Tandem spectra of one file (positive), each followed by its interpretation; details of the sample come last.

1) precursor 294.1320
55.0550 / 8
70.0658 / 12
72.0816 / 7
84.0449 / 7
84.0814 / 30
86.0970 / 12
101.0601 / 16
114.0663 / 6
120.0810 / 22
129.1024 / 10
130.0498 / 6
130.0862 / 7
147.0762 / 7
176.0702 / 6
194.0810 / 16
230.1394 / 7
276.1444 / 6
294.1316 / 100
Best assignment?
Formula candidates: C15H20NO5+, score 0.74. Top candidate: [M+H]+ of C15H19NO5. If C15H20NO5+: fragments: 194.0810 C10H12NO3+, 176.0702 C10H10NO2+, 130.0862 C6H12NO2+, 130.0498 C5H8NO3+, 120.0810 C8H10N+, 101.0601 C5H9O2+, 86.0970 C5H12N+, 84.0814 C5H10N+, 84.0449 C4H6NO+, 72.0816 C4H10N+, 70.0658 C4H8N+, 55.0550 C4H7+. Retention time: 0.5 min.

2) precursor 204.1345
70.0658 / 18 <C4H8N+>
71.0498 / 8 <C4H7O+>
71.0611 / 7 <C3H7N2+>
84.0450 / 7 <C4H6NO+>
84.0814 / 9 <C5H10N+>
90.0555 / 12 <C3H8NO2+>
101.0601 / 11 <C5H9O2+>
126.0552 / 8 <C6H8NO2+>
126.0916 / 7 <C7H12NO+>
134.0812 / 12 <C5H12NO3+>
140.1069 / 8
144.0657 / 7 <C6H10NO3+>
144.1020 / 32 <C7H14NO2+>
158.0813 / 17 <C7H12NO3+>
158.1176 / 16
158.1294 / 37 <C7H16N3O+>
186.0767 / 9
204.1362 / 100 <C8H18N3O3+ precursor>
What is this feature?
Ion formula probably C8H18N3O3+. The call may need more than this one scan. Retention time: 0.4 min.
Chance of each structure for C8H17N3O3 [M+H]+: CN=C(NC)NCCCC(O)C(=O)O (in silico) 11%; none of these 89%

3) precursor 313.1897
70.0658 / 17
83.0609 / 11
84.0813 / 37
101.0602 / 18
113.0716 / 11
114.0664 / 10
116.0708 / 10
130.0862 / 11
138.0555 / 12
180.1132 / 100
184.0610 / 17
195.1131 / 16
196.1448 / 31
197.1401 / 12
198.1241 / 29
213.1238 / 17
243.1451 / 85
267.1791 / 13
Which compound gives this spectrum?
Fragments with one fitting formula: 138.0555 C7H8NO2+, 116.0708 C5H10NO2+, 113.0716 C5H9N2O+, 101.0602 C5H9O2+, 84.0813 C5H10N+, 83.0609 C4H7N2+, 70.0658 C4H8N+. Retention time: 0.5 min.

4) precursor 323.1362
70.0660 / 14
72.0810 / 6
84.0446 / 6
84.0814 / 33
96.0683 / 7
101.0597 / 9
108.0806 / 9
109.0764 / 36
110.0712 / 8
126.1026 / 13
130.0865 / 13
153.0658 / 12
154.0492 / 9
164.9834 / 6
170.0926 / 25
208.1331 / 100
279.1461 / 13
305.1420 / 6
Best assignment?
Mass differences fit CO2 to 279.1461. Fragments with one fitting formula: 170.0926 C7H12N3O2+, 130.0865 C6H12NO2+, 126.1026 C6H12N3+, 110.0712 C5H8N3+, 109.0764 C6H9N2+, 108.0806 C7H10N+, 101.0597 C5H9O2+, 84.0814 C5H10N+, 84.0446 C4H6NO+, 72.0810 C4H10N+. Retention time: 0.4 min.

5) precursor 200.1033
58.0658 / 4 <C3H8N+>
70.0658 / 9 <C4H8N+>
84.0814 / 6 <C5H10N+>
87.0446 / 7 <C4H7O2+>
98.0605 / 5 <C5H8NO+>
108.0448 / 4 <C6H6NO+>
112.0760 / 27 <C6H10NO+>
114.0665 / 7 <C4H8N3O+>
126.0552 / 15 <C6H8NO2+>
130.0863 / 7 <C6H12NO2+>
136.0758 / 7
136.0870 / 30 <C7H10N3+>
138.1025 / 8 <C7H12N3+>
154.0861 / 5
154.0974 / 31 <C7H12N3O+>
154.1224 / 7
182.0927 / 86 <C8H12N3O2+>
200.1031 / 100 <C8H14N3O3+ precursor>
Annotation?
Ion formula probably C8H14N3O3+. Retention time: 0.3 min.
Chance of each structure for C8H13N3O3 [M+H]+: 2-(2-hydroxyethylamino)-3-(1H-imidazol-5-yl)propanoic acid, O=C(O)C(Cc1cnc[nH]1)NCCO 11%; 4-(2-imino-3-methyl-5-oxoimidazolidin-1-yl)butanoic acid, CN1CC(=O)N(CCCC(=O)O)C1=N 8%; none of these 81%

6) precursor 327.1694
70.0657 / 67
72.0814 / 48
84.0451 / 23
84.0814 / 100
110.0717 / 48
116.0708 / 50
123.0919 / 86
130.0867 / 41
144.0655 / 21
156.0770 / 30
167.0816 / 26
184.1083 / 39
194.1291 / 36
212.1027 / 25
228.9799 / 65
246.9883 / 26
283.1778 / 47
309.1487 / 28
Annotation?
Formula candidates: C19H23N2O3+, score 0.85. Top candidate: [M+H]+ of C19H22N2O3. If C19H23N2O3+: fragments: 167.0816 C8H11N2O2+, 144.0655 C6H10NO3+, 130.0867 C6H12NO2+, 123.0919 C7H11N2+, 116.0708 C5H10NO2+, 84.0814 C5H10N+, 84.0451 C4H6NO+, 72.0814 C4H10N+, 70.0657 C4H8N+. Retention time: 0.4 min.

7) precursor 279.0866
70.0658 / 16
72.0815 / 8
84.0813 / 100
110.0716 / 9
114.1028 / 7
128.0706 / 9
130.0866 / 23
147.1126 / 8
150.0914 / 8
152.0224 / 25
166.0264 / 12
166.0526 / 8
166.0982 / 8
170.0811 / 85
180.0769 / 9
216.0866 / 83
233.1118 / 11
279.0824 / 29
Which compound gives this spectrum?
Fragments with one fitting formula: 147.1126 C6H15N2O2+, 130.0866 C6H12NO2+, 128.0706 C6H10NO2+, 114.1028 C5H12N3+, 110.0716 C5H8N3+, 84.0813 C5H10N+, 72.0815 C4H10N+, 70.0658 C4H8N+. Retention time: 0.3 min.

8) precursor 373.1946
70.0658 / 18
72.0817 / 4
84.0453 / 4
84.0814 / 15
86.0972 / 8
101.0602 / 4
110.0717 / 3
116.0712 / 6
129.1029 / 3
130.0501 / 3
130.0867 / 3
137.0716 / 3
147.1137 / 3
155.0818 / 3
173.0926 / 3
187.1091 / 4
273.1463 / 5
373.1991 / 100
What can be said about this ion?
Fragments with one fitting formula: 173.0926 C7H13N2O3+, 155.0818 C7H11N2O2+, 137.0716 C7H9N2O+, 130.0867 C6H12NO2+, 130.0501 C5H8NO3+, 129.1029 C6H13N2O+, 116.0712 C5H10NO2+, 110.0717 C5H8N3+, 101.0602 C5H9O2+, 86.0972 C5H12N+, 84.0814 C5H10N+, 70.0658 C4H8N+. Retention time: 0.5 min.

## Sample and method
Source: Homo sapiens
MS platform: Q Exactive
Study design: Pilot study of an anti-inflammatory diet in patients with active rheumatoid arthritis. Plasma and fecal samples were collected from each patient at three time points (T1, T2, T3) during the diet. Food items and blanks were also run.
This injection: material: feces; clinical group: rheumatoid arthritis; time: visit T2; method: C18 reverse phase, ESI positive, Q Exactive; treatment: anti-inflammatory diet; extract: methanol-water (1:1)
Title: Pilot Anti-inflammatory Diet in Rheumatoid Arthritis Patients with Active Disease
